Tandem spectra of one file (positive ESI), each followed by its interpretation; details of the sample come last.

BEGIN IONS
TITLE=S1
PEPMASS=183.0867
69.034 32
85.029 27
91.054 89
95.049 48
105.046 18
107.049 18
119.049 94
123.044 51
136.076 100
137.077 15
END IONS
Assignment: Composition C6H15O6+; not identified further. Some main peaks are unassigned, so the spectrum may be mixed. RT 0.3 min.

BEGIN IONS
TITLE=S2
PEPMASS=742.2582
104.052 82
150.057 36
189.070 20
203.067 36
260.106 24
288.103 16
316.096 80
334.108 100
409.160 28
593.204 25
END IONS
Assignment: Likely formula C27H47N7O11S3 ([M+H]+, ion C27H48N7O11S3+). (p = 0.75). RT 3.6 min.
Annotated peaks: 104.052 = C4H10NS+

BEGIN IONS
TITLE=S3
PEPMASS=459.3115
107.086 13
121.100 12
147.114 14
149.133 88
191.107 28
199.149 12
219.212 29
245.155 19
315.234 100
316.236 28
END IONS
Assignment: Likely formula C28H42O5 ([M+H]+, ion C28H43O5+). (p = 0.84). RT 8.5 min.
Annotated peaks: 107.086 = C8H11+; 121.100 = C9H13+; 149.133 = C11H17+; 191.107 = C12H15O2+; 199.149 = C15H19+; 245.155 = C16H21O2+
Possible structures for C28H42O5 [M+H]+ (probability): Chaxine B, CC(C)C(C)C=CC(C)C1CCC2C(=CC(=O)OC3(C)CCC(O)CC3=O)C(=O)CCC21C, p=0.19; other, p=0.81

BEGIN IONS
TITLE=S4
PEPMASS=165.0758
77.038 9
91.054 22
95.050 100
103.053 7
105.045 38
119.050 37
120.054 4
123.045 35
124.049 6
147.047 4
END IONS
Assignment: Likely formula C6H12O5 ([M+H]+, ion C6H13O5+). Some main peaks are unassigned, so the spectrum may be mixed. RT 0.3 min.

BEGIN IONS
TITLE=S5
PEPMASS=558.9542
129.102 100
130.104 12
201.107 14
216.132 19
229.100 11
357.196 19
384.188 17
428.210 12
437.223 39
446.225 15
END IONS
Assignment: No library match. No formula scored well. By mass alone: 129.102 C6H13N2O+. RT 3.1 min.

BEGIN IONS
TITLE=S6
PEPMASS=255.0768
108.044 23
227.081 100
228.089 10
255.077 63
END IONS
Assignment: Ion formula probably C14H11N2O3+. (p = 0.72). RT 3.1 min.
Annotated peaks: 108.044 = C6H6NO+ (C8H5NO2 lost); 227.081 = C13H11N2O2+ (CO lost); 255.077 = C14H11N2O3+ precursor

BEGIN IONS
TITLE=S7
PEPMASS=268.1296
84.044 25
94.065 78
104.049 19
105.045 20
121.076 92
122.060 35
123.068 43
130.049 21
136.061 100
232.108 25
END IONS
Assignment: Tentatively Agaritine, NC(CCC(=O)NNc1ccc(CO)cc1)C(=O)O (C12H17N3O4, [M+H]+). Likely class: Carboxylic acids and derivatives. (p = 0.50). RT 0.3 min.
Annotated peaks: 84.044 = C4H6NO+ (C8H12N2O3 lost); 94.065 = C6H8N+ (C6H10N2O4 lost); 104.049 = C7H6N+ (C5H12N2O4 lost); 105.045 = C6H5N2+ (C6H13NO4 lost); 121.076 = C7H9N2+ (C5H9NO4 lost); 122.060 = C7H8NO+ (C5H10N2O3 lost); 123.068 = C7H9NO+•; 130.049 = C5H8NO3+ (C7H10N2O lost); 136.061 = C4H10NO4+ (C8H8N2 lost); 232.108 = C12H14N3O2+ (2 H2O lost)
Possible structures for C12H17N3O4 [M+H]+ (probability): Agaritine, NC(CCC(=O)NNc1ccc(CO)cc1)C(=O)O, p=0.50; other, p=0.50

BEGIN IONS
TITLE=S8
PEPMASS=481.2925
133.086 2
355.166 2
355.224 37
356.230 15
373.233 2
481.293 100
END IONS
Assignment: Likely formula C28H42O5 ([M+Na]+, ion C28H42NaO5+). (p = 0.79). RT 8.5 min.
Annotated peaks: 355.224 = C21H32NaO3+ (C7H10O2 lost); 481.293 = C28H42NaO5+ precursor
Possible structures for C28H42O5 [M+Na]+ (probability): Chaxine B, CC(C)C(C)C=CC(C)C1CCC2C(=CC(=O)OC3(C)CCC(O)CC3=O)C(=O)CCC21C, p=0.30; CC(C)C(C)C=CC(C)C1CCC2C(=CC(=O)OC3CCC(C)(O)C(=O)C3)C(=O)CCC21C, p=0.03; other, p=0.67

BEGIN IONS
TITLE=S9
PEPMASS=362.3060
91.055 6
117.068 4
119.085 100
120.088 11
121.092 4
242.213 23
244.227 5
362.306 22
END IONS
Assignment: Likely formula C23H40NO2 ([M]+, ion C23H40NO2+). (p = 0.74). RT 5.7 min.
Annotated peaks: 91.055 = C7H7+; 119.085 = C9H11+; 242.213 = C14H28NO2+ (C9H12 lost); 244.227 = C14H30NO2+ (C9H10 lost); 362.306 = C23H40NO2+ precursor

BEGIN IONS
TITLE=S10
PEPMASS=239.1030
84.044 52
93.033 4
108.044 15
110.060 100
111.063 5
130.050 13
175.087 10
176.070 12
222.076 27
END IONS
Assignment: [M+H]+ of C11H14N2O4; a weak lead is gamma-Glutaminyl-4-hydroxybenzene, NC(CCC(=O)Nc1ccc(O)cc1)C(=O)O or something close to it. Likely class: Carboxylic acids and derivatives. (p = 0.51). RT 0.3 min.
Annotated peaks: 84.044 = C4H6NO+ (C7H9NO3 lost); 93.033 = C6H5O+ (C5H10N2O3 lost); 108.044 = C6H6NO+ (C5H9NO3 lost); 110.060 = C6H8NO+ (C5H7NO3 lost); 130.050 = C5H8NO3+ (C6H7NO lost); 175.087 = C10H11N2O+ (CH2O2 + H2O lost); 176.070 = C10H10NO2+ (CH5NO2 lost); 222.076 = C11H12NO4+ (NH3 lost)
Possible structures for C11H14N2O4 [M+H]+ (probability): gamma-Glutaminyl-4-hydroxybenzene, NC(CCC(=O)Nc1ccc(O)cc1)C(=O)O, p=0.42; 2-amino-5-(2-hydroxyanilino)-5-oxopentanoic acid, NC(CCC(=O)Nc1ccccc1O)C(=O)O, p=0.07; other, p=0.51

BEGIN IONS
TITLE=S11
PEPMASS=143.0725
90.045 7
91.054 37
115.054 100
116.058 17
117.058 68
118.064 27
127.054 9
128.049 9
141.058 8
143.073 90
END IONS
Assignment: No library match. No formula scored well. By mass alone: 128.049 C9H6N+, 127.054 C10H7+, 115.054 C9H7+. RT 0.9 min.

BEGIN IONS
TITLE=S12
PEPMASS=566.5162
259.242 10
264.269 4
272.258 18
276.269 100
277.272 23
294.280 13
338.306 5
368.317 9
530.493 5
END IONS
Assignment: Probably Cer 35:2;O3, C35H67NO4, as [M+H]+. (p = 0.81). RT 10.9 min.
Annotated peaks: 259.242 = C19H31+; 264.269 = C18H34N+; 272.258 = C16H34NO2+; 276.269 = C19H34N+; 294.280 = C19H36NO+; 338.306 = C21H40NO2+; 368.317 = C22H42NO3+ (C13H26O lost); 530.493 = C35H64NO2+ (2 H2O lost)

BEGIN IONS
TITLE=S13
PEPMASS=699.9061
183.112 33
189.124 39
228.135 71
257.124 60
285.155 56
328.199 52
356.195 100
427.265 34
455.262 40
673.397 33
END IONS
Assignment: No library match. No formula scored well. RT 4.1 min.

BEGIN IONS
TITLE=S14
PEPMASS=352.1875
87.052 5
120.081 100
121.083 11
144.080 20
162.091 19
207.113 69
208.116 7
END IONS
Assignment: Likely Ser-Phe-Val, CC(C)C(NC(=O)C(Cc1ccccc1)NC(=O)C(N)CO)C(=O)O or a close isomer (C17H25N3O5, [M+H]+). (p = 0.72). RT 3.7 min.
Annotated peaks: 120.081 = C8H10N+; 162.091 = C10H12NO+ (C7H14N2O4 lost); 207.113 = C11H15N2O2+ (C6H11NO3 lost)
Possible structures for C17H25N3O5 [M+H]+ (probability): Ser-Phe-Val, CC(C)C(NC(=O)C(Cc1ccccc1)NC(=O)C(N)CO)C(=O)O, p=0.72; Phe-Ser-Val, CC(C)C(NC(=O)C(CO)NC(=O)C(N)Cc1ccccc1)C(=O)O, p=0.03; other, p=0.25

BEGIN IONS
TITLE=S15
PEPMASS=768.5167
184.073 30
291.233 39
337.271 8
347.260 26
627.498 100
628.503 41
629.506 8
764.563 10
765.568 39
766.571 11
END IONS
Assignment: Ion formula probably C42H75NO9P+. Likely class: Glycerophospholipids. (p = 0.89). RT 10.4 min.
Annotated peaks: 184.073 = C5H15NO4P+; 291.233 = C19H31O2+; 627.498 = C40H67O5+ (C2H8NO4P lost)

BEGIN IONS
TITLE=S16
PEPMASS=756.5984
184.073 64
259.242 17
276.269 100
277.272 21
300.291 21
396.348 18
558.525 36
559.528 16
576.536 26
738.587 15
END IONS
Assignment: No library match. No formula scored well. Losses from the precursor: H2O to 738.587, C6H12O6 to 576.536. RT 10.7 min.

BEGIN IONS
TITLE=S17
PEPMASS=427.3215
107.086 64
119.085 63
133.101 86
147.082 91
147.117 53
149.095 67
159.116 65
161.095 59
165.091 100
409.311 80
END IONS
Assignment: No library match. No formula scored well. Losses from the precursor: H2O to 409.311. By mass alone: 159.116 C12H15+, 147.117 C11H15+, 133.101 C10H13+, 107.086 C8H11+. RT 7.9 min.

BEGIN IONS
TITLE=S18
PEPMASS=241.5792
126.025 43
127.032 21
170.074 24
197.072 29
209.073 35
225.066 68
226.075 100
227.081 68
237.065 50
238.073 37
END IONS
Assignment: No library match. No formula scored well. RT 3.0 min.

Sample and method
Source given for the study: food metagenome
MS platform: maXis
Study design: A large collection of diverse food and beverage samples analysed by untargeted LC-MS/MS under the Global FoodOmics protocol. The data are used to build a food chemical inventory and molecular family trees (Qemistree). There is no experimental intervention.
Sample metadata: material: mushroom; method: dilution 1x
Title: GFOP - subsets - Qemistree
Repository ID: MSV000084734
